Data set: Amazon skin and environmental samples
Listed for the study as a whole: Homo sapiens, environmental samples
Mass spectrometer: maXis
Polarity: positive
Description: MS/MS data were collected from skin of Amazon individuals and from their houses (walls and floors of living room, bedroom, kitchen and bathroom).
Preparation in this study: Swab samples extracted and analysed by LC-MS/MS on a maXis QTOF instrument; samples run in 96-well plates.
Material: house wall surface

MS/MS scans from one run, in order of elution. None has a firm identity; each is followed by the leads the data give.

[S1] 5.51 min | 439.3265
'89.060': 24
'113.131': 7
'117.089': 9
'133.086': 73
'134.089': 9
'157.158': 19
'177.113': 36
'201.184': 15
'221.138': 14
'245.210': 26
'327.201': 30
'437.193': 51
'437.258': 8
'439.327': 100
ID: Small ions: 89.060 C4H9O2+. Often a marker: 89.060 (polyethylene glycol unit); isomers are possible. No confident formula. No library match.

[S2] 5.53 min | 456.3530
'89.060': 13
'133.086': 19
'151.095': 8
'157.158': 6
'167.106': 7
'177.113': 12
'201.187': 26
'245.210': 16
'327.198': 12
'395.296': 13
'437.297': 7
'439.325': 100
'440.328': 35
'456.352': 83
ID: Best ion formula, uncertain: C22H50NO8+. Another ion of the same compound would help confirm this.
Fragment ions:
89.060 = C4H9O2+
133.086 = C6H13O3+
157.158 = C10H21O+
167.106 = C10H15O2+
177.113 = C8H17O4+
245.210 = C14H29O3+
439.325 = C22H47O8+ (loss of NH3)
456.352 = C22H50NO8+ precursor

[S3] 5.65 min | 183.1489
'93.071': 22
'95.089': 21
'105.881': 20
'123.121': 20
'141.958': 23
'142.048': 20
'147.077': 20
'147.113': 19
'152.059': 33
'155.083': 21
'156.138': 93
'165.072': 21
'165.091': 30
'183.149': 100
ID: Best ion formula, uncertain: C10H19N2O+. Much of the strong signal is not assigned to this ion.

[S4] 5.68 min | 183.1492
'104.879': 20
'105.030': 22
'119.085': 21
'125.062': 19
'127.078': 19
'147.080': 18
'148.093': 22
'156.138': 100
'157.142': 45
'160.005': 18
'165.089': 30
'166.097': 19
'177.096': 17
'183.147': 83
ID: Precursor loses HCN to 156.138. No confident formula. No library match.

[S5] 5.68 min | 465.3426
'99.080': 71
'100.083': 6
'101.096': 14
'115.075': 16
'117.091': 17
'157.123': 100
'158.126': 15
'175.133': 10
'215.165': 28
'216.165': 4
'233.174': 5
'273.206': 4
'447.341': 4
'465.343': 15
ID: Ion C24H49O8+, likely [M+H]+ of C24H48O8; structure open.
Fragment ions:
99.080 = C6H11O+
101.096 = C6H13O+
115.075 = C6H11O2+
117.091 = C6H13O2+
157.123 = C9H17O2+
175.133 = C9H19O3+
215.165 = C12H23O3+
233.174 = C12H25O4+
273.206 = C15H29O4+
465.343 = C24H49O8+ precursor
Ranked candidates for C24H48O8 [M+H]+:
16% C=CCOCC(C)OCC(C)OCC(C)OCC(C)OCC(C)OCC(C)OCC(C)O (in silico)
3% CCC(C)(C)C(=O)OCC(C)OCC(C)OCC(C)OCC(C)OCC(C)OCC(C)O
81% none of these

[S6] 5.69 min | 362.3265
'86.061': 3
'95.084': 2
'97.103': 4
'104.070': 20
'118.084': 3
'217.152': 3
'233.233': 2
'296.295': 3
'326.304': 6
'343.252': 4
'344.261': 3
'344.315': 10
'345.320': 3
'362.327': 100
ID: Best ion formula, uncertain: C20H44NO4+.

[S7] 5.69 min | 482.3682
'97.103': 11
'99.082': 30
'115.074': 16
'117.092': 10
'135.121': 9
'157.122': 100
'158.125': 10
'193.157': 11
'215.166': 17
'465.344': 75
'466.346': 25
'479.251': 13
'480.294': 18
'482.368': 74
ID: Best ion formula, uncertain: C24H52NO8+. Another ion of the same compound would help confirm this.
Fragment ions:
115.074 = C6H11O2+
157.122 = C9H17O2+
193.157 = C13H21O+
215.166 = C15H21N+•
465.344 = C24H49O8+ (loss of NH3)
482.368 = C24H52NO8+ precursor

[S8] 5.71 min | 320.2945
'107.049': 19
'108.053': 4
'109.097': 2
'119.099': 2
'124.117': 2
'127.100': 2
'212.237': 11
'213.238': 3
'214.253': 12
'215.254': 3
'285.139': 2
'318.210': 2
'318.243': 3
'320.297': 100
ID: Best ion formula, uncertain: C21H38NO+.
Fragment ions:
107.049 = C7H7O+
212.237 = C14H30N+
214.253 = C14H32N+
320.297 = C21H38NO+ precursor
Ranked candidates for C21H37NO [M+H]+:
15% 4-[(tetradecylamino)methyl]phenol, CCCCCCCCCCCCCCNCc1ccc(O)cc1
10% 2-[(tetradecylamino)methyl]phenol, CCCCCCCCCCCCCCNCc1ccccc1O
9% N-[(4-octoxyphenyl)methyl]hexan-1-amine, CCCCCCCCOc1ccc(CNCCCCCC)cc1
9% N-[(4-heptoxyphenyl)methyl]heptan-1-amine, CCCCCCCNCc1ccc(OCCCCCCC)cc1
8% N-[(4-hexoxyphenyl)methyl]octan-1-amine, CCCCCCCCNCc1ccc(OCCCCCC)cc1
49% none of these
